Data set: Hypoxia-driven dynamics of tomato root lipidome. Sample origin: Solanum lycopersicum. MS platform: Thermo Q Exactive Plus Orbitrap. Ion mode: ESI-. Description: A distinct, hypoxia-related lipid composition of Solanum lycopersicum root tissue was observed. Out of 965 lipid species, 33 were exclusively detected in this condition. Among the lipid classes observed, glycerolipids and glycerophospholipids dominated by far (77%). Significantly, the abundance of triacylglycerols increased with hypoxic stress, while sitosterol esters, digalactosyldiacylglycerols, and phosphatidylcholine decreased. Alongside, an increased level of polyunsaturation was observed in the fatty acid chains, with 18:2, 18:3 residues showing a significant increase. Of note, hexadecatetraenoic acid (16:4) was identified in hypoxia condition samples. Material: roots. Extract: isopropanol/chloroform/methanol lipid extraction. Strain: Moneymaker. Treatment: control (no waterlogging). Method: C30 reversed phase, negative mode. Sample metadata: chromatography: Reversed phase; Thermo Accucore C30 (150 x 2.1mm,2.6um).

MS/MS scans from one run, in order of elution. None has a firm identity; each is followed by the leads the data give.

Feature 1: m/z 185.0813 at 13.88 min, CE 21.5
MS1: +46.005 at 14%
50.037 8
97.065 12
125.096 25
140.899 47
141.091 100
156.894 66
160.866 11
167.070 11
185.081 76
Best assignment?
Losses from the precursor: H2O to 167.070, CO2 to 141.091.

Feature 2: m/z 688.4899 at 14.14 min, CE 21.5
100.932 10
113.925 7
115.919 20
156.980 9
158.974 57
219.272 7
253.217 100 C16H29O2-
255.233 32 C16H31O2-
452.279 9 C21H43NO7P-
688.492 49 C37H71NO8P- precursor
What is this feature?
A weak lead: PE 32:1, C37H72NO8P, [M-H]-. Estimated probability 0.50.

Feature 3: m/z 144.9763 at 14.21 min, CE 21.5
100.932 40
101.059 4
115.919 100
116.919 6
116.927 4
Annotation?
Likely inorganic or metal-containing ion. Estimated probability 0.80. The spectrum may be mixed.

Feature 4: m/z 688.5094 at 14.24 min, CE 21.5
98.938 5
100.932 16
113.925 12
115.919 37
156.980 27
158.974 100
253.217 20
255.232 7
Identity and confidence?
Likely inorganic or metal-containing ion. Estimated probability 0.80.

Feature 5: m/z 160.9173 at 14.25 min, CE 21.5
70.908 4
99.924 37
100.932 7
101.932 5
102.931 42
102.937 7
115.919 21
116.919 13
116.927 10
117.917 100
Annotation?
Likely inorganic or metal-containing ion. Estimated probability 0.80. The spectrum may be mixed.

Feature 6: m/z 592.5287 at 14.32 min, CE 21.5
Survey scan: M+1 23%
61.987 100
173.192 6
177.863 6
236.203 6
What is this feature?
Likely inorganic or metal-containing ion. Estimated probability 0.65.

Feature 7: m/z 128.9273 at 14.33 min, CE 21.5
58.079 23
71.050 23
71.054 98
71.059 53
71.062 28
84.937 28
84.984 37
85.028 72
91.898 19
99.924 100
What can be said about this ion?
Not annotated. The spectrum may be mixed.

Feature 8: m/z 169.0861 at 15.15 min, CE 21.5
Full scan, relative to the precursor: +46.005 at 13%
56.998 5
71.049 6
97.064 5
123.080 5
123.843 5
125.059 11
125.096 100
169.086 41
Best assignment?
Losses from the precursor: CO2 to 125.096.

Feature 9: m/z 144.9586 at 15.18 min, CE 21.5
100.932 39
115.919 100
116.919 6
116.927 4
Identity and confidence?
Likely inorganic or metal-containing ion. Estimated probability 0.80. The spectrum may be mixed.

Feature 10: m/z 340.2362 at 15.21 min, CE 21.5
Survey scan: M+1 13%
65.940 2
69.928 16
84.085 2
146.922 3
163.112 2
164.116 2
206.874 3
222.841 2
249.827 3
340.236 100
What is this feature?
Ion formula C23H31O2-; adduct and structure open. What was isolated is the M+1 isotope of that ion.

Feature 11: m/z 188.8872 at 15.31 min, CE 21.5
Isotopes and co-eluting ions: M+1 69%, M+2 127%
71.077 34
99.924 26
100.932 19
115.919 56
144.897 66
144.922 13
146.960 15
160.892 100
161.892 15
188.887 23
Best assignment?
Likely inorganic or metal-containing ion. Estimated probability 0.80.

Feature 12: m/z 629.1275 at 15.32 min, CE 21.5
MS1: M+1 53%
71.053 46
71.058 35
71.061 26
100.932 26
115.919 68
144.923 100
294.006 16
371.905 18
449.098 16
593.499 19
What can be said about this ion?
Likely inorganic or metal-containing ion. Estimated probability 0.80.

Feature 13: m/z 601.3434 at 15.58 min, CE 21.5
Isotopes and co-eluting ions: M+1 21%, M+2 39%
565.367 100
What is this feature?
Losses from the precursor: HCl to 565.367. Candidate ion formulas, none certain: C32H55ClO6P- 0.09.

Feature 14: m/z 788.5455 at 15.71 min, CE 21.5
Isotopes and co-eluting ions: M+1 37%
68.995 52
68.999 34 C3HO2-
91.027 4
255.233 19 C16H31O2-
281.248 82 C18H33O2-
319.893 4
524.291 6
630.994 4
788.545 100 C42H79NO10P- precursor
Identity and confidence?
A weak lead: PS 36:1, C42H80NO10P, [M-H]-. Estimated probability 0.68.

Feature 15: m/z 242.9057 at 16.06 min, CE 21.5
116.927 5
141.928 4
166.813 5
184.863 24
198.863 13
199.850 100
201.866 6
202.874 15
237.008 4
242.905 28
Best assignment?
Likely inorganic or metal-containing ion. Estimated probability 0.80.

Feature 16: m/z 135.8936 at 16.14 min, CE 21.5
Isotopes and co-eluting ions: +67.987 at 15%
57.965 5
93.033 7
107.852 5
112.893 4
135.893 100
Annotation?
Likely inorganic or metal-containing ion. Estimated probability 0.65.

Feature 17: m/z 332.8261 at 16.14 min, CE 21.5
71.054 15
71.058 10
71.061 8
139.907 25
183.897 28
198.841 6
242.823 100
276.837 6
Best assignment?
Likely inorganic or metal-containing ion. Estimated probability 0.80.

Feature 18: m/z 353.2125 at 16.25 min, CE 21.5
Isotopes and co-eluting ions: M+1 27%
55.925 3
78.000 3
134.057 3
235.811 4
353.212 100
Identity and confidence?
Tentative composition C23H29O3-. Possibly formed in the source.

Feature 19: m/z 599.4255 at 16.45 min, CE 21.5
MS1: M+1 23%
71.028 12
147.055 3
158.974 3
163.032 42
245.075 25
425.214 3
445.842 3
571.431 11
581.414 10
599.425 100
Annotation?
Losses from the precursor: H2O to 581.414, CO to 571.431.

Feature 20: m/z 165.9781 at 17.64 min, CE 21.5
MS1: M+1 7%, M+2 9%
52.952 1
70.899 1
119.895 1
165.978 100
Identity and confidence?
Likely inorganic or metal-containing ion. This scan alone may not settle the call. Estimated probability 0.78.

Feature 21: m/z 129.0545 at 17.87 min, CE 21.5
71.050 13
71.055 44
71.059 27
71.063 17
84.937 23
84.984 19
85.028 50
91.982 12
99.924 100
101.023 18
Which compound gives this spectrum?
No confident match or formula. The spectrum may be mixed.

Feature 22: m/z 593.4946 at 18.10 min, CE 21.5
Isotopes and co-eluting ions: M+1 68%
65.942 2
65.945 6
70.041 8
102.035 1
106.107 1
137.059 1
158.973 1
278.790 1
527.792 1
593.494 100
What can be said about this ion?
Unassigned.

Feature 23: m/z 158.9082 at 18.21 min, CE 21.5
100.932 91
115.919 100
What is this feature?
Likely inorganic or metal-containing ion. Estimated probability 0.80. The spectrum may be mixed.

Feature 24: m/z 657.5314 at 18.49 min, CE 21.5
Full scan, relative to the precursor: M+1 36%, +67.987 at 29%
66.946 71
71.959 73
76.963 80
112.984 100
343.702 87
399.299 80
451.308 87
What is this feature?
Likely inorganic or metal-containing ion. Estimated probability 0.65.

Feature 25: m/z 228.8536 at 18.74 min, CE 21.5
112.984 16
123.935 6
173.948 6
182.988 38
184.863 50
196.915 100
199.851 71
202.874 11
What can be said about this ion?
Likely inorganic or metal-containing ion. Estimated probability 0.80. The spectrum may be mixed.

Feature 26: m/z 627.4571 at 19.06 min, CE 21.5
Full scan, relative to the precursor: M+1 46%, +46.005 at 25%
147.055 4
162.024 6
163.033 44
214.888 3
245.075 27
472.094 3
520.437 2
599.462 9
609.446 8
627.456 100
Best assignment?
Losses from the precursor: H2O to 609.446, CO to 599.462.

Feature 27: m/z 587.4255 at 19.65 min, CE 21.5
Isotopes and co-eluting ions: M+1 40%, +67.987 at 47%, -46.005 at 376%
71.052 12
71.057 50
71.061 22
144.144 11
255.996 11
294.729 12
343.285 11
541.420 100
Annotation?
Losses from the precursor: CH2O2 to 541.420.

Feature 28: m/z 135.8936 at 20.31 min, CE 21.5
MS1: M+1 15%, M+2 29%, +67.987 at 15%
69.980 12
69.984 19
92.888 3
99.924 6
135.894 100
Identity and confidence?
Likely inorganic or metal-containing ion. Estimated probability 0.65.

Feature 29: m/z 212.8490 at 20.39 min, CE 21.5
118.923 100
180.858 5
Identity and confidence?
Likely inorganic or metal-containing ion. Estimated probability 0.80. The spectrum may be mixed.

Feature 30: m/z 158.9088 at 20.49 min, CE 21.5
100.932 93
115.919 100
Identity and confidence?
Likely inorganic or metal-containing ion. Estimated probability 0.80. The spectrum may be mixed.
